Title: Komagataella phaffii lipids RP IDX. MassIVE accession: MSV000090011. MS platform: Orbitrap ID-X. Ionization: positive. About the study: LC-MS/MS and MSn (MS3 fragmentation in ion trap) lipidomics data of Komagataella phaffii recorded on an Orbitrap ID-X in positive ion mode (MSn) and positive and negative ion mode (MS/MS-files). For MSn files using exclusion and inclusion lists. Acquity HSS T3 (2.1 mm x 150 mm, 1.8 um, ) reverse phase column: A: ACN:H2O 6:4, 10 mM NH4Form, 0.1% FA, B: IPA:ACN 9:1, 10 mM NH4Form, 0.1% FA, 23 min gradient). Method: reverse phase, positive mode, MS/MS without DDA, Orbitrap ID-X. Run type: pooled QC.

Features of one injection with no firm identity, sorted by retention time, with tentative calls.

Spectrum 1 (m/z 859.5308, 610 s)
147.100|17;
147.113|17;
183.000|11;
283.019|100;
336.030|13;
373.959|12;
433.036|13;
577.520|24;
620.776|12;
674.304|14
Likely the lipid PI 34:1 (C43H81O13P, [M+Na]+).

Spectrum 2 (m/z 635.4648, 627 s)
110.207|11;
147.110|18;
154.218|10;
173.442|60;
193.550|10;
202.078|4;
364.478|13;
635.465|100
Ion formula C39H64NaO5+; adduct and structure open. Another ion of the same compound would help confirm this. Much of the strong signal is not assigned to this ion.

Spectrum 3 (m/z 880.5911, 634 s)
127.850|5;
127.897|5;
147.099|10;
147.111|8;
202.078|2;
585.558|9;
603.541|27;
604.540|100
Best ion formula, uncertain: C45H87NO13P+.
Annotated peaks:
604.540 C35H75NO4P+
585.558 C40H73O2+

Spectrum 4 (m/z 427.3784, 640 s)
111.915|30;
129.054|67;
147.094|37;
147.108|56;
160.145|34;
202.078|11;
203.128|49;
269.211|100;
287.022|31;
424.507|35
Likely formula C26H50O4 ([M+H]+, ion C26H51O4+).
Possible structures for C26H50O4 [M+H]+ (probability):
0.14 bis(8-methylnonyl) hexanedioate, CC(C)CCCCCCCOC(=O)CCCCC(=O)OCCCCCCCC(C)C
0.03 didecyl hexanedioate, CCCCCCCCCCOC(=O)CCCCC(=O)OCCCCCCCCCC
0.83 something else
Annotated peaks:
269.211 C16H29O3+
203.128 C10H19O4+
129.054 C6H9O3+

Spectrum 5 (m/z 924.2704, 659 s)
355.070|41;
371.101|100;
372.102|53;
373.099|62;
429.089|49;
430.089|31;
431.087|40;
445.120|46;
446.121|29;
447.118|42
Reads as siloxane background ion. A better scan would help confirm this.

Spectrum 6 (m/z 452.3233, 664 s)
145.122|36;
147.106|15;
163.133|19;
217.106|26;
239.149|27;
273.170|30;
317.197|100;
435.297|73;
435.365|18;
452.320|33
Best ion formula, uncertain: C22H46NO8+.

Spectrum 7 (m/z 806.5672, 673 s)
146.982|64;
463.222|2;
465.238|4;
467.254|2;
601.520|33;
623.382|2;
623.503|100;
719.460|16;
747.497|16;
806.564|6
Best ion formula, uncertain: C44H82NNaO8P+. Likely class: Glycerophospholipids. A better scan would help confirm this.
Annotated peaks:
806.564 C44H82NNaO8P+ precursor
719.460 C39H69NaO8P+ (C5H13N lost)
623.503 C41H67O4+
601.520 C42H67NO+•
465.238 C23H39NaO6P+
146.982 C2H5NaO4P+

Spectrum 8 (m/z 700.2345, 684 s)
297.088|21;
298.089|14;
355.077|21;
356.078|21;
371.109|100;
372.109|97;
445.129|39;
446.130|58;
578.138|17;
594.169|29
Reads as siloxane background ion. A better scan would help confirm this.
